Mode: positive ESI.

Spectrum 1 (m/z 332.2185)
strong (>30%): 173.1288 [C8H17N2O2+ (C7H13NO3 lost)] 187.1445 [C9H19N2O2+ (C6H11NO3 lost)] 201.1239 [C9H17N2O3+ (C6H13NO2 lost)] 86.0965 [C5H12N+]
medium (5-30%): 101.0711 [C4H9N2O+] 215.1393 [C10H19N2O3+ (C5H11NO2 lost)] 72.0811 [C4H10N+] 74.0604 [C3H8NO+] 174.1324 316.1292 188.0710 129.1025 [C6H13N2O+] 70.0655 [C4H8N+] 84.0446 [C4H6NO+]
Call: Ion C15H30N3O5+, likely [M+H]+ of C15H29N3O5; structure open. Confidence 0.95. Retention 2.1 min.
Candidates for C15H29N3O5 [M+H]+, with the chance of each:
  Thr-Val-Leu, CC(C)CC(NC(=O)C(NC(=O)C(N)C(C)O)C(C)C)C(=O)O 20%
  Thr-Val-Ile, CCC(C)C(NC(=O)C(NC(=O)C(N)C(C)O)C(C)C)C(=O)O 14%
  other 66%

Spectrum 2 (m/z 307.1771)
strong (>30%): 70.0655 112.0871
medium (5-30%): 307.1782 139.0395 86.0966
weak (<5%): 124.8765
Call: Ranked ion formulas (unconfirmed): C15H23N4O3+, score 0.71. Top candidate: [M+H]+ of C15H22N4O3. If C15H23N4O3+: fragments: 139.0395 C7H7O3+, 112.0871 C5H10N3+, 86.0966 C5H12N+, 70.0655 C4H8N+. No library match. Retention 2.1 min.

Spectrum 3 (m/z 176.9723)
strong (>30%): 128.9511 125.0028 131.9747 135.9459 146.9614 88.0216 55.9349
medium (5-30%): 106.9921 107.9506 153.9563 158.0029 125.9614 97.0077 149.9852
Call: Likely inorganic or metal-containing ion. Confidence 0.80. Retention 2.1 min.

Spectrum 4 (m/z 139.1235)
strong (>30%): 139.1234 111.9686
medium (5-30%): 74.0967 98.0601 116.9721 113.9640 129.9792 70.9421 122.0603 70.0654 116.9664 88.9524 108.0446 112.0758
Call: Ion formula probably C8H15N2+. The call may need more than this one scan. Much of the strong signal is not assigned to this ion. Retention 2.1 min.

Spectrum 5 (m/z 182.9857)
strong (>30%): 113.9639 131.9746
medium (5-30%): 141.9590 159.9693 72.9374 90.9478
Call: Likely inorganic or metal-containing ion. Confidence 0.80. Retention 2.2 min.

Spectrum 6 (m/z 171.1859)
strong (>30%): 100.1122 [C6H14N+ (C4H9N lost)] 142.1468 148.9773
medium (5-30%): 130.9669 113.1076 [C6H13N2+ (C4H10 lost)] 149.9406 171.1858 [precursor] 72.0811 [C4H10N+ (C6H13N lost)] 89.0710 86.0966 [C5H12N+ (C5H11N lost)] 107.9506 89.9400 72.0447 150.0144
Call: Ion C10H23N2+, likely [M+H]+ of C10H22N2; structure open. Confidence 0.87. Retention 2.2 min.
Candidates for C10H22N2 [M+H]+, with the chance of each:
  N,N,N',N'-tetraethylethene-1,2-diamine, CCN(C=CN(CC)CC)CC 17%
  other 83%

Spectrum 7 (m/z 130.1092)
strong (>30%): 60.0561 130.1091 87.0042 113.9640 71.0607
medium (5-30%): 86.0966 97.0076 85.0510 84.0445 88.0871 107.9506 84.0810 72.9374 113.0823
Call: Ion C4H12N5+, likely [M+H]+ of C4H11N5; structure open. Retention 2.2 min.

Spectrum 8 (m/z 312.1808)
strong (>30%): 167.0705 [C9H11O3+ (C7H15NO2 lost)] 87.0442 [C4H7O2+] 312.1807 [precursor]
medium (5-30%): 253.1070 [C13H17O5+ (C3H9N lost)] 168.0739
weak (<5%): 184.1084
Call: Ion C16H26NO5+, likely [M]+ of C16H26NO5; structure open. Confidence 0.74. Retention 2.2 min.

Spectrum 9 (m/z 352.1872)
strong (>30%): 143.1183 [C7H15N2O+] 86.0966 [C5H12N+] 182.0818 [C9H12NO3+ (C8H14N2O2 lost)]
medium (5-30%): 136.0761 [C8H10NO+] 165.0548 [C9H9O3+ (C8H17N3O2 lost)] 171.1132 [C8H15N2O2+ (C9H11NO3 lost)] 84.0809 [C5H10N+] 70.0655 [C4H8N+] 144.1216 72.0812 [C4H10N+] 120.0812 [C8H10N+] 335.3100 98.0603 [C5H8NO+] 333.1093
Call: Tentatively Gly-Ile-Tyr, CCC(C)C(NC(=O)CN)C(=O)NC(Cc1ccc(O)cc1)C(=O)O or a related isomer (C17H25N3O5, [M+H]+). Confidence 0.52. Retention 2.2 min.
Candidates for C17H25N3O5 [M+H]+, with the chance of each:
  Gly-Leu-Tyr, CC(C)CC(NC(=O)CN)C(=O)NC(Cc1ccc(O)cc1)C(=O)O 20%
  Gly-Ile-Tyr, CCC(C)C(NC(=O)CN)C(=O)NC(Cc1ccc(O)cc1)C(=O)O 12%
  other 68%

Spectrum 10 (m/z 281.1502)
strong (>30%): 281.1496 [precursor] 96.0445 [C5H6NO+ (C9H15NO3 lost)] 86.0965 [C5H12N+ (C9H9NO4 lost)]
medium (5-30%): 235.1447 [C13H19N2O2+ (CH2O2 lost)] 158.1181 [C8H16NO2+ (C6H5NO2 lost)] 84.0811 [C5H10N+ (C9H11NO4 lost)] 72.0812 [C4H10N+] 69.0704 [C5H9+] 112.1124 [C7H14N+ (C7H7NO4 lost)] 70.0656 [C4H8N+] 82.9451 89.0599 125.9520 120.0814 [C8H10N+ (C6H11NO4 lost)]
Call: Tentatively 3-methyl-2-(2-pyridin-3-yloxypropanoylamino)pentanoic acid, CCC(C)C(NC(=O)C(C)Oc1cccnc1)C(=O)O or a related isomer (C14H20N2O4, [M+H]+). Confidence 0.61. Retention 2.2 min.
Candidates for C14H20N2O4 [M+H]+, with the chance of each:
  3-methyl-2-(2-pyridin-3-yloxypropanoylamino)pentanoic acid, CCC(C)C(NC(=O)C(C)Oc1cccnc1)C(=O)O 61%
  other 39%

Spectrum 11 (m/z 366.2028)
strong (>30%): 86.0966 [C5H12N+] 157.1337 [C8H17N2O+]
medium (5-30%): 185.1289 [C9H17N2O2+ (C9H11NO3 lost)] 182.0819 [C9H12NO3+ (C9H16N2O2 lost)] 165.0548 [C9H9O3+] 136.0763 [C8H10NO+] 120.0810 [C8H10N+] 70.0654 [C4H8N+] 158.1373 84.0809 [C5H10N+] 87.0999
weak (<5%): 137.0794 143.1181 [C7H15N2O+] 91.8884
Call: Tentatively Ala-Ile-Tyr, CCC(C)C(NC(=O)C(C)N)C(=O)NC(Cc1ccc(O)cc1)C(=O)O or a related isomer (C18H27N3O5, [M+H]+). Confidence 0.52. Retention 2.3 min.
Candidates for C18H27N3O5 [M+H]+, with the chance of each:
  Ile-Ala-Tyr, CCC(C)C(N)C(=O)NC(C)C(=O)NC(Cc1ccc(O)cc1)C(=O)O 17%
  Ala-Ile-Tyr, CCC(C)C(NC(=O)C(C)N)C(=O)NC(Cc1ccc(O)cc1)C(=O)O 10%
  Leu-Ala-Tyr, CC(C)CC(N)C(=O)NC(C)C(=O)NC(Cc1ccc(O)cc1)C(=O)O 6%
  other 67%

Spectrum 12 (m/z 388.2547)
strong (>30%): 89.0598 [C4H9O2+ from *CCOCCO] 133.0863 [C6H13O3+ from *CCOCCOCCO]
medium (5-30%): 371.2279 [C16H35O9+ (NH3 lost)] 177.1125 [C8H17O4+ from *CCOCCOCCOCCO]
weak (<5%): 86.0966 90.0632 134.0896 87.0442
Call: [M+NH4]+ of C16H34O9, probably Octaethylene glycol, OCCOCCOCCOCCOCCOCCOCCOCCO. Class: Organooxygen compounds. Confidence 0.89. Retention 2.4 min.
Candidates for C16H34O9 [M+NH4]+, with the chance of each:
  Octaethylene glycol, OCCOCCOCCOCCOCCOCCOCCOCCO 89%
  other 11%

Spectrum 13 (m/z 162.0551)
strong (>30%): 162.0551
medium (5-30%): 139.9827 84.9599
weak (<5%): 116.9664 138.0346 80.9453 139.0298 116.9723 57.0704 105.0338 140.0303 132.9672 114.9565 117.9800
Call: Ion formula probably C9H8NO2+. Retention 2.4 min.

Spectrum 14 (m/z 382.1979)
strong (>30%): 223.1079 [C11H15N2O3+ (C7H13NO3 lost)] 136.0761 [C8H10NO+]
medium (5-30%): 178.0866 [C10H12NO2+] 86.0966 [C5H12N+] 224.1114 251.1033 [C12H15N2O4+ (C6H13NO2 lost)] 70.0655 [C4H8N+] 87.0554 [C3H7N2O+] 120.0811 [C8H10N+] 72.0810 [C4H10N+]
weak (<5%): 129.1023 [C6H13N2O+] 160.0759 [C10H10NO+] 91.8897 265.0523
Call: Tentatively Ser-Tyr-Ile, CCC(C)C(NC(=O)C(Cc1ccc(O)cc1)NC(=O)C(N)CO)C(=O)O or a related isomer (C18H27N3O6, [M+H]+). Class: Polypeptides. Confidence 0.52. Retention 2.4 min.
Candidates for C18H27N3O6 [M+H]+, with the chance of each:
  Ser-Tyr-Ile, CCC(C)C(NC(=O)C(Cc1ccc(O)cc1)NC(=O)C(N)CO)C(=O)O 17%
  Ser-Tyr-Leu, CC(C)CC(NC(=O)C(Cc1ccc(O)cc1)NC(=O)C(N)CO)C(=O)O 13%
  other 70%

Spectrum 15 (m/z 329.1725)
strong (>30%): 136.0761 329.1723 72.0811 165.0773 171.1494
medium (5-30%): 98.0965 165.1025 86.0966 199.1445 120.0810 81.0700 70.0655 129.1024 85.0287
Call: By mass alone: 171.1494 C9H19N2O+, 165.1025 C9H13N2O+, 136.0761 C8H10NO+, 129.1024 C6H13N2O+, 120.0810 C8H10N+, 98.0965 C6H12N+, 86.0966 C5H12N+, 85.0287 C4H5O2+, 81.0700 C6H9+, 72.0811 C4H10N+, 70.0655 C4H8N+. Ranked ion formulas (unconfirmed): C16H21N6O2+, score 0.44. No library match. Retention 2.4 min.

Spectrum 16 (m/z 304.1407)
strong (>30%): 304.1405 [precursor] 276.1454 [C13H18N5O2+ (CO lost)] 90.9768
medium (5-30%): 221.1038 [C10H13N4O2+ (C4H5NO lost)] 277.1499 86.0966 [C5H12N+] 245.1031 [C12H13N4O2+ (C2H5NO lost)] 247.1189 [C12H15N4O2+ (C2H3NO lost)] 287.1030 245.0924 [C13H13N2O3+ (CH5N3 lost)] 81.0337 [C5H5O+] 236.1437 286.1074 [C14H14N4O3+•] 279.2464
Call: Ion formula probably C14H18N5O3+. Confidence 0.76. Retention 2.4 min.

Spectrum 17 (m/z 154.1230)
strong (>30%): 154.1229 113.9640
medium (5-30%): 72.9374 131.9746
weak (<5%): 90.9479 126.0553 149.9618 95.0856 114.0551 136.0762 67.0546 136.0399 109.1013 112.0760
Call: Ion formula probably C9H16NO+. This scan alone may not settle the call. Retention 2.4 min.

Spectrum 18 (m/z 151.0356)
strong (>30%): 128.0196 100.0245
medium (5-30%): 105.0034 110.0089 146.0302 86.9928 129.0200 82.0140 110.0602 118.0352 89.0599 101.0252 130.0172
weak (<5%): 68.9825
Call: Reads as magnesium adduct ion (MgC5H7N2O2+). Confidence 0.79. Retention 2.4 min.

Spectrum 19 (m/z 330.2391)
strong (>30%): 72.0811 [C4H10N+] 171.1495 [C9H19N2O+ (C7H13NO3 lost)]
medium (5-30%): 199.1447 [C10H19N2O2+ (C6H13NO2 lost)] 86.0966 [C5H12N+] 173.1289 [C8H17N2O2+ (C8H15NO2 lost)] 185.1655 [C10H21N2O+ (C6H11NO3 lost)] 172.1533 180.0650 [C9H10NO3+ (C7H22N2O lost)] 231.1710 [C11H23N2O3+ (C5H9NO lost)] 70.0656 [C4H8N+] 213.1604 [C11H21N2O2+ (C5H11NO2 lost)]
weak (<5%): 200.1484 73.0845 132.1027
Call: Ion C16H32N3O4+, likely [M+H]+ of C16H31N3O4; structure open. Confidence 0.97. Retention 2.4 min.
Candidates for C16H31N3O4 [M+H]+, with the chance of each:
  Val-Val-Leu, CC(C)CC(NC(=O)C(NC(=O)C(N)C(C)C)C(C)C)C(=O)O 29%
  Val-Val-Ile, CCC(C)C(NC(=O)C(NC(=O)C(N)C(C)C)C(C)C)C(=O)O 18%
  other 53%

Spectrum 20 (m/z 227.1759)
strong (>30%): 100.1122 [C6H14N+ (C6H9NO2 lost)] 227.1758 [precursor] 90.9768
medium (5-30%): 209.1653 [C12H21N2O+ (H2O lost)] 163.9404 186.9569 91.8897 86.0966 [C5H12N+ (C7H11NO2 lost)] 101.1156 181.0865
weak (<5%): 163.0755 210.1688 181.9514 167.1072 [C10H15O2+ (C2H8N2 lost)]
Call: Ion C12H23N2O2+, likely [M+H]+ of C12H22N2O2; structure open. Confidence 0.80. Retention 2.4 min.
Candidates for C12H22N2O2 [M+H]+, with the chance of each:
  1,8-diazacyclotetradecane-2,7-dione, O=C1CCCCC(=O)NCCCCCCN1 58%
  other 42%

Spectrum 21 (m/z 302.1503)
strong (>30%): 159.0918 [C10H11N2+ (C6H9NO3 lost)] 143.1183 [C7H15N2O+ (C9H5NO2 lost)] 285.1236 [C16H17N2O3+ (NH3 lost)]
medium (5-30%): 86.0966 [C5H12N+] 70.0655 [C4H8N+] 114.0552 [C5H8NO2+ (C11H12N2O lost)] 170.0603 [C11H8NO+ (C5H12N2O2 lost)] 116.0709 [C5H10NO2+ (C11H10N2O lost)] 132.0812 [C9H10N+ (C7H10N2O3 lost)] 144.0811 [C10H10N+ (C6H10N2O3 lost)] 130.0655 [C9H8N+ (C7H12N2O3 lost)] 160.0952 171.1133 [C8H15N2O2+ (C8H5NO lost)] 286.1279
Call: [M+H]+ of C16H19N3O3; probably trp-pro, NC(Cc1c[nH]c2ccccc12)C(=O)N1CCCC1C(=O)O or a near isomer. Class: Carboxylic acids and derivatives. Confidence 0.80. Retention 2.4 min.
Candidates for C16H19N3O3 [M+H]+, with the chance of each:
  trp-pro, NC(Cc1c[nH]c2ccccc12)C(=O)N1CCCC1C(=O)O 80%
  other 20%

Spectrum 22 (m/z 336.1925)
strong (>30%): 143.1182 [C7H15N2O+ (C10H11NO3 lost)] 72.0811 [C4H10N+] 86.0965 [C5H12N+] 166.0864 [C9H12NO2+ (C8H14N2O2 lost)]
medium (5-30%): 171.1127 [C8H15N2O2+ (C9H11NO2 lost)] 120.0812 [C8H10N+] 110.0716 [C5H8N3+] 84.0811 [C5H10N+] 70.0656 [C4H8N+] 81.0339 [C5H5O+] 161.0952 273.1486 129.1031 [C6H13N2O+] 165.8163
Call: Tentatively Ala-Val-Phe, CC(N)C(=O)NC(C(=O)NC(Cc1ccccc1)C(=O)O)C(C)C or a related isomer (C17H25N3O4, [M+H]+). Class: Polypeptides. Confidence 0.53. Retention 2.4 min.
Candidates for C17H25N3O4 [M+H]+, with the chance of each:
  Ala-Val-Phe, CC(N)C(=O)NC(C(=O)NC(Cc1ccccc1)C(=O)O)C(C)C 25%
  Val-Ala-Phe, CC(NC(=O)C(N)C(C)C)C(=O)NC(Cc1ccccc1)C(=O)O 7%
  other 68%

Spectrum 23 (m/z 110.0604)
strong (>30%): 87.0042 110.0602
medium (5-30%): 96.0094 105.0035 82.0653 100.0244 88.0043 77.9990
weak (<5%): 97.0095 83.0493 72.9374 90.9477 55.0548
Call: The ion is C6H8NO+. This scan alone may not settle the call. Much of the strong signal is not assigned to this ion. Retention 2.5 min.

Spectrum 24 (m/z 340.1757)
strong (>30%): 85.0286 [C4H5O2+] 340.1759 [precursor] 133.0651 [C9H9O+]
medium (5-30%): 161.0598 [C10H9O2+ (C7H17NO4 lost)] 86.0965 [C5H12N+] 105.0701 [C8H9+] 60.0812 [C3H10N+] 116.0710 [C5H10NO2+] 203.0949 70.0655 [C4H8N+] 144.1020 [C7H14NO2+ (C10H12O4 lost)] 96.0445 [C5H6NO+] 120.0810 [C8H10N+] 111.0442 [C6H7O2+]
Call: Ion formula probably C17H26NO6+. Confidence 0.57. Retention 2.5 min.

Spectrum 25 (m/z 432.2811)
strong (>30%): 89.0598 [C4H9O2+ from *CCOCCO] 133.0863 [C6H13O3+ from *CCOCCOCCO]
medium (5-30%): 177.1125 [C8H17O4+ from *CCOCCOCCOCCO] 415.2538 [C18H39O10+ (NH3 lost)] 87.0442 [C4H7O2+]
weak (<5%): 90.0631 134.0896
Call: [M+NH4]+ of C18H38O10, probably Nonaethylene glycol, OCCOCCOCCOCCOCCOCCOCCOCCOCCO. Class: Organooxygen compounds. Confidence 0.88. Retention 2.5 min.
Candidates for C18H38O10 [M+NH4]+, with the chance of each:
  Nonaethylene glycol, OCCOCCOCCOCCOCCOCCOCCOCCOCCO 88%
  other 12%

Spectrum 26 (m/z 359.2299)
strong (>30%): 200.1400 [C9H18N3O2+ (C7H13NO3 lost)] 86.0966 [C5H12N+]
medium (5-30%): 183.1133 [C9H15N2O2+ (C7H16N2O3 lost)] 228.1340 [C10H18N3O3+ (C6H13NO2 lost)] 155.1179 [C8H15N2O+] 70.0656 [C4H8N+] 141.1030 [C7H13N2O+] 180.1026 [C10H14NO2+ (C6H17N3O3 lost)] 201.1437 166.0867 [C9H12NO2+ (C7H19N3O3 lost)] 116.0710 [C5H10NO2+] 84.0811 [C5H10N+] 229.1553 [C11H21N2O3+ (C5H10N2O2 lost)] 132.1024 [C6H14NO2+]
Call: Tentatively Asn-Leu-Ile, CCC(C)C(NC(=O)C(CC(C)C)NC(=O)C(N)CC(N)=O)C(=O)O or a related isomer (C16H30N4O5, [M+H]+). Class: Polypeptides. Confidence 0.52. Retention 2.5 min.

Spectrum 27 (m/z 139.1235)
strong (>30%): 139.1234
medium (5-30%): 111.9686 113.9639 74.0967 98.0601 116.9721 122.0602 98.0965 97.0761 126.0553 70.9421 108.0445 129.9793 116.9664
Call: Ion formula probably C8H15N2+. The call may need more than this one scan. Retention 2.5 min.

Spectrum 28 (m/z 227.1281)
strong (>30%): 85.0649 [C5H9O+ from *CC=CCCO] 100.1122 191.1073 [C12H15O2+ (2 H2O lost)] 209.1178 [C12H17O3+ (H2O lost)] 149.0963 [C10H13O+ (C2H6O3 lost)] 131.0859 [C10H11+ (C2H8O4 lost)] 167.1070 [C10H15O2+ from *C1CCC(=O)C1CC=CCCO]
medium (5-30%): 90.9767 209.1652 145.1015 [C11H13+ (CH6O4 lost)] 227.1278 [precursor] 119.0858 [C9H11+ (C3H8O4 lost)] 111.0443 [C6H7O2+ (C6H12O2 lost)] 163.1120 [C11H15O+ (CH2O2 + H2O lost)]
Call: [M+H]+ of C12H18O4, probably 12-hydroxyjasmonic acid, O=C(O)CC1CCC(=O)C1CC=CCCO. Class: Fatty Acyls. Confidence 0.85. Retention 2.5 min.
Candidates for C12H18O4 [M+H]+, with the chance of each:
  12-hydroxyjasmonic acid, O=C(O)CC1CCC(=O)C1CC=CCCO 85%
  5-[2-(5-acetyloxolan-2-yl)ethyl]oxolan-2-one, CC(=O)C1CCC(CCC2CCC(=O)O2)O1 3%
  other 12%

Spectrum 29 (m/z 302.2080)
strong (>30%): 143.1182 [C7H15N2O+ (C7H13NO3 lost)] 86.0966 [C5H12N+]
medium (5-30%): 171.1131 [C8H15N2O2+ (C6H13NO2 lost)] 132.1023 [C6H14NO2+ (C8H14N2O2 lost)] 144.1215 180.1022
weak (<5%): 75.0556 [C2H7N2O+] 87.0999 70.0655 172.1162
Call: Tentatively Gly-Leu-Ile, CCC(C)C(NC(=O)C(CC(C)C)NC(=O)CN)C(=O)O or a related isomer (C14H27N3O4, [M+H]+). Confidence 0.50. Retention 2.5 min.
Candidates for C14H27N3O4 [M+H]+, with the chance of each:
  Gly-Ile-Ile, CCC(C)C(NC(=O)C(NC(=O)CN)C(C)CC)C(=O)O 17%
  Gly-Leu-Ile, CCC(C)C(NC(=O)C(CC(C)C)NC(=O)CN)C(=O)O 5%
  Gly-Ile-Leu, CCC(C)C(NC(=O)CN)C(=O)NC(CC(C)C)C(=O)O 4%
  other 74%

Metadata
Organism or sample type: Homo sapiens
Acquired on: Q Exactive
Preparation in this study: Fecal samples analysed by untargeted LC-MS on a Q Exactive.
Clinical group: inflammatory bowel disease
Material: feces
Project: IBD Stool Samples Metabolomics
